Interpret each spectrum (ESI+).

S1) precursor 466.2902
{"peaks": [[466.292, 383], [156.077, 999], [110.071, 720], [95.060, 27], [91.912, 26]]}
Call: Tentative composition C24H40N3O6+. Class: Carboxylic acids and derivatives. tR 3.4 min.

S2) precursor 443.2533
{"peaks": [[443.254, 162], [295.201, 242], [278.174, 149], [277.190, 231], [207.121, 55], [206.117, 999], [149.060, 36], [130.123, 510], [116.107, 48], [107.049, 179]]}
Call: Ion C25H35N2O5+, likely [M+H]+ of C25H34N2O5; structure open. tR 3.3 min.
Structure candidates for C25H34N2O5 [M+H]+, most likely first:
- O=C(CCc1ccc(O)cc1)NCCCN(CCCCO)C(=O)CCc1ccc(O)cc1 (in silico): 0.18
- something else: 0.82

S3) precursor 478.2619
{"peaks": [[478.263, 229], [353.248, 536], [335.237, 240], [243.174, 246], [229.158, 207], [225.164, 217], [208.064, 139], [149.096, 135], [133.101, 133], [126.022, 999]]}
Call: Ion C26H40NO5S+, likely [M+H-2H2O]+ of C26H43NO7S; structure open. Class: Steroids and steroid derivatives. tR 3.4 min.
Structure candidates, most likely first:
- CC(CCC(=O)NCCS(=O)(=O)O)C1CCC2C3C=CC4CC(=O)CCC4(C)C3CC(O)C12C as [M+H-H2O]+ (in silico): 0.07
- CC(CCC(=O)NCCS(=O)(=O)O)C1CCC2=C3CCC4CC(=O)CCC4(C)C3C=CC21C as [M+H]+ (in silico): 0.04
- something else: 0.89

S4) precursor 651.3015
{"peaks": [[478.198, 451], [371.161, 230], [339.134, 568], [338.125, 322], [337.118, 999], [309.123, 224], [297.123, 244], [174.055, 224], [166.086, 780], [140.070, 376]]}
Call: Ion C34H43N4O9+, likely [M+H]+ of C34H42N4O9; structure open. tR 3.4 min.

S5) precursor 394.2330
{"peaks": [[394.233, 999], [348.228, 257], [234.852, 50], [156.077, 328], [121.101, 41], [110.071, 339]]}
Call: Neutral losses: CH2O2 to 348.228. Ion C20H32N3O5+, likely [M+H]+ of C20H31N3O5; structure open. Class: Carboxylic acids and derivatives. tR 3.5 min.

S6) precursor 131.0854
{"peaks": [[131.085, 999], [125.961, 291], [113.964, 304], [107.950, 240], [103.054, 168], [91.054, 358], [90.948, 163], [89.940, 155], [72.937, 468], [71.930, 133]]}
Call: Neutral losses: C2H4 to 103.054. By mass alone: 103.054 C8H7+, 91.054 C7H7+. tR 3.6 min.

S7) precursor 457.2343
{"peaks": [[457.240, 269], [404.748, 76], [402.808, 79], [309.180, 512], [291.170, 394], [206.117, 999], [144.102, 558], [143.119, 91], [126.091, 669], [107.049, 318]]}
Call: Tentative composition C25H33N2O6+. tR 3.3 min.
Structure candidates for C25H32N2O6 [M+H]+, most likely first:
- O=C(O)CCCN(CCCNC(=O)CCc1ccc(O)cc1)C(=O)CCc1ccc(O)cc1 (in silico): 0.12
- something else: 0.88

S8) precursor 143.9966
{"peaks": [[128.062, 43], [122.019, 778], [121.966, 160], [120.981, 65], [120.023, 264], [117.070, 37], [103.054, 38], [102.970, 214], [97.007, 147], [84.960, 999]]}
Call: Reads as inorganic or metal-containing ion. This scan alone may not settle the call. tR 3.5 min.

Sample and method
Source: Mus musculus
MS platform: Q Exactive
Strain: C57BL/6N
Latitude and longitude as deposited: 40.10 N, 107.25 W
Setting: chronic disruption of rhythms
Social defeat: SD
Method: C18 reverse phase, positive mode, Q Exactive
Material: feces
Treatment: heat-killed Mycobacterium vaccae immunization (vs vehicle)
Time: day 48
Study: ONR Primary - Stool
